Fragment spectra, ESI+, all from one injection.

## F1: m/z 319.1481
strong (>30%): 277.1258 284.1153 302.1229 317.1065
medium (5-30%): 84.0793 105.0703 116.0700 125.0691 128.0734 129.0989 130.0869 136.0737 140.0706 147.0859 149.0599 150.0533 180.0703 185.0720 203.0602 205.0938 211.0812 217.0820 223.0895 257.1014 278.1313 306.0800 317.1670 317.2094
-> Precursor loses NH3 to 302.1229, C8H13NO5 to 116.0700. Low-mass fragments fit 130.0869 C6H12NO2+, 116.0700 C5H10NO2+, 105.0703 C8H9+, 84.0793 C5H10N+. No confident formula. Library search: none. Retention 137 s.

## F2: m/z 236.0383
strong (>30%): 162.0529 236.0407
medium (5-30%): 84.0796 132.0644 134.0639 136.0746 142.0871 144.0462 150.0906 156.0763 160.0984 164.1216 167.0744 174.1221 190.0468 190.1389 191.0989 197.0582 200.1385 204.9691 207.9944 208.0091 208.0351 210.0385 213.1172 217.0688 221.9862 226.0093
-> Low-mass fragments fit 132.0644 C5H10NO3+. No confident formula. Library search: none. Retention 141 s.

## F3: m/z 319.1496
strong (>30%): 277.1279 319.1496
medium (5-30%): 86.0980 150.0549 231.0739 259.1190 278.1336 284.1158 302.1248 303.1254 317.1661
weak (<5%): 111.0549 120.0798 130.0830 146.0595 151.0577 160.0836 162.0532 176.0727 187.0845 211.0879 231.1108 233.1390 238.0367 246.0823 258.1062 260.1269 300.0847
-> Tentative composition C14H19N6O3+. Retention 142 s.
Peak assignments: 111.0549 C5H7N2O+; 120.0798 C8H10N+; 150.0549 C8H8NO2+; 162.0532 C9H8NO2+; 233.1390 C12H17N4O+ loss of C2H2N2O2; 259.1190 C13H15N4O2+ loss of CH4N2O; 277.1279 C13H17N4O3+ loss of CH2N2; 302.1248 C14H16N5O3+ loss of NH3; 319.1496 C14H19N6O3+ precursor

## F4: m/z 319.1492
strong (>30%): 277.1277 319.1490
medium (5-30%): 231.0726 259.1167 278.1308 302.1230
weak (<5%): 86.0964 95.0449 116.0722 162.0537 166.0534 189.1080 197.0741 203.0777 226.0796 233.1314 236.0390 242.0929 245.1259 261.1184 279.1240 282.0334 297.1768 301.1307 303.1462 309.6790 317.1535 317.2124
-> Tentative composition C14H19N6O3+. A better scan would help confirm this. Retention 143 s.
Peak assignments: 86.0964 C5H12N+; 162.0537 C9H8NO2+; 242.0929 C13H12N3O2+ loss of CH7N3O; 259.1167 C13H15N4O2+ loss of CH4N2O; 277.1277 C13H17N4O3+ loss of CH2N2; 302.1230 C14H16N5O3+ loss of NH3; 319.1490 C14H19N6O3+ precursor

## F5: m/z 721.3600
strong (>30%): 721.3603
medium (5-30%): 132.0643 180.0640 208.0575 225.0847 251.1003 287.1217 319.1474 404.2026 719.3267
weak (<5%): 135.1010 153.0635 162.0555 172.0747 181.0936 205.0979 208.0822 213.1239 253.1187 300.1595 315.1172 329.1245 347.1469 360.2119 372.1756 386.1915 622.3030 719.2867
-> Low-mass fragments fit 135.1010 C6H15O3+, 132.0643 C5H10NO3+. No confident formula. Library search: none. Retention 143 s.

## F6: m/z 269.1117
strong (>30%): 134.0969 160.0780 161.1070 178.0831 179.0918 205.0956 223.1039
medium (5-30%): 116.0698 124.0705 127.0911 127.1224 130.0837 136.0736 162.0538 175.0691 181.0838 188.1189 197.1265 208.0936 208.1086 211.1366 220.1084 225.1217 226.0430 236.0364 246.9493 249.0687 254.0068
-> Precursor loses CO2 to 225.1217, CH2O2 + H2O to 205.0956. Formula candidates: C12H17N2O5+ 0.83. Top candidate: [M+H]+ of C12H16N2O5. Assuming C12H17N2O5+: fragment formulas: 225.1217 C11H17N2O3+, 205.0956 C11H13N2O2+, 197.1265 C10H17N2O2+, 181.0838 C10H13O3+, 175.0691 C6H11N2O4+, 162.0538 C9H8NO2+, 161.1070 C10H13N2+, 136.0736 C8H10NO+, 134.0969 C9H12N+, 116.0698 C5H10NO2+. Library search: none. Retention 143 s.

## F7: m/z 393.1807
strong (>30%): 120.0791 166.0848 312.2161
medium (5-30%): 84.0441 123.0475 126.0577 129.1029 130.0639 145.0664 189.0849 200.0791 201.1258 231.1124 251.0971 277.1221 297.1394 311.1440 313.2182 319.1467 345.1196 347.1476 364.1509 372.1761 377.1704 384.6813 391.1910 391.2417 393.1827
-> Low-mass fragments fit 129.1029 C6H13N2O+, 84.0441 C4H6NO+. No confident formula. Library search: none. Retention 143 s.

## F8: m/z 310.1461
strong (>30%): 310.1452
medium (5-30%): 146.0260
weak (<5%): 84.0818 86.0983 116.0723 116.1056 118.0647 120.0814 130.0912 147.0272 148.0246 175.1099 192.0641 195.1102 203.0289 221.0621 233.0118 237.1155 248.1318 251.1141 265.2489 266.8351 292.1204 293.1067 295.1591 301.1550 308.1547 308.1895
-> Low-mass fragments fit 118.0647 C8H8N+, 84.0818 C5H10N+. No confident formula. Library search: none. Retention 145 s.

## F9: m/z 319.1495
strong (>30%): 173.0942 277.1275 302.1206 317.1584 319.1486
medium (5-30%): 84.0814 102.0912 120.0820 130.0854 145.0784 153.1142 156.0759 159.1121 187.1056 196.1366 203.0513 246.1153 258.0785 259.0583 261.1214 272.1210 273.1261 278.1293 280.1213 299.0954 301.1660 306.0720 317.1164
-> Precursor loses NH3 to 302.1206, C5H8O4 to 187.1056. Formula candidates: C13H23N2O7+ 0.63. Assuming C13H23N2O7+: main product ions: 302.1206 C13H20NO7+, 277.1275 C12H21O7+, 187.1056 C8H15N2O3+, 173.0942 C12H13O+, 159.1121 C7H15N2O2+, 130.0854 C6H12NO2+, 102.0912 C5H12NO+, 84.0814 C5H10N+. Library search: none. Retention 145 s.

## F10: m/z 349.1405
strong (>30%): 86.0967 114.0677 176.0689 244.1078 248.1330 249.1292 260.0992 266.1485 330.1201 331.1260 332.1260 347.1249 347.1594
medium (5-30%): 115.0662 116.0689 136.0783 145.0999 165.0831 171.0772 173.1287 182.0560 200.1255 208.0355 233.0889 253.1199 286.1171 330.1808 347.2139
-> Tentative composition C17H21N2O6+. A better scan would help confirm this. Retention 145 s.
Peak assignments: 86.0967 C5H12N+; 116.0689 C5H10NO2+; 145.0999 C11H13+; 171.0772 C7H11N2O3+; 176.0689 C10H10NO2+; 331.1260 C17H19N2O5+ loss of H2O

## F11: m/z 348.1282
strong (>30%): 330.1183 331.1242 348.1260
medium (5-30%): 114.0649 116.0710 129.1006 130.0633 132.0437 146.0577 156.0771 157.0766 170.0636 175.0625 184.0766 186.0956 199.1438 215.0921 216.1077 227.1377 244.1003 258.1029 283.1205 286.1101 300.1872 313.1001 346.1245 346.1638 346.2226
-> Precursor loses H2O to 330.1183. Low-mass fragments fit 116.0710 C5H10NO2+. No confident formula. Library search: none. Retention 146 s.

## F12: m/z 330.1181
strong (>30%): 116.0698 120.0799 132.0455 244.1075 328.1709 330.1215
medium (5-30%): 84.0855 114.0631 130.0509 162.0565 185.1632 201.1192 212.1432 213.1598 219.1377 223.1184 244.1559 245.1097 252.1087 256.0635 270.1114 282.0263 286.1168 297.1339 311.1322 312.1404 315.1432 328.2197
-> Low-mass fragments fit 116.0698 C5H10NO2+. No confident formula. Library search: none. Retention 146 s.

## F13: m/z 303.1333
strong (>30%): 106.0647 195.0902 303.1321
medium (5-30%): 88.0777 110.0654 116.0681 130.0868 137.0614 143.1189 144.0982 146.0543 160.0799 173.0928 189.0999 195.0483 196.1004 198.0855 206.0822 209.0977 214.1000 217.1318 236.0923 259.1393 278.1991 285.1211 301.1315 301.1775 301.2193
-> Tentative composition C16H19N2O4+. Retention 148 s.

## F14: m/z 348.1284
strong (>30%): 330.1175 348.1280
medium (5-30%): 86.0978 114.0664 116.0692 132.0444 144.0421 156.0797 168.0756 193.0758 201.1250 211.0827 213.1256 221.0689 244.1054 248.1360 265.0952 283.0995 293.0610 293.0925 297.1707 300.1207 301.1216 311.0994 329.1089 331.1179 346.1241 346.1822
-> Precursor loses H2O to 330.1175. Low-mass fragments fit 116.0692 C5H10NO2+. No confident formula. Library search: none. Retention 148 s.

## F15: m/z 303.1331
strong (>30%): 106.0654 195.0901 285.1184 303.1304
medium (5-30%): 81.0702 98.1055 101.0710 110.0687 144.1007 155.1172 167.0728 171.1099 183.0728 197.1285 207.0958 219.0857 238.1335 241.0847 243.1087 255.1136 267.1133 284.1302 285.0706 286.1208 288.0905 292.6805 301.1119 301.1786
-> Tentative composition C16H19N2O4+. Retention 149 s.
Peak assignments: 81.0702 C6H9+; 101.0710 C4H9N2O+; 106.0654 C7H8N+; 144.1007 C7H14NO2+; 155.1172 C8H15N2O+; 195.0901 C13H11N2+; 241.0847 C15H13O3+ loss of CH6N2O; 255.1136 C15H15N2O2+ loss of CH4O2; 267.1133 C16H15N2O2+ loss of 2 H2O; 303.1304 C16H19N2O4+ precursor

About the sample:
Species: Mus musculus
Instrument: maXis
This injection: method: reverse phase C18, ESI positive, maXis Impact HD; antibiotics: none; time: 2 months; material: feces; treatment: normal chow diet; extract: ethanol-water (9:1); strain: C57Bl/6
Title: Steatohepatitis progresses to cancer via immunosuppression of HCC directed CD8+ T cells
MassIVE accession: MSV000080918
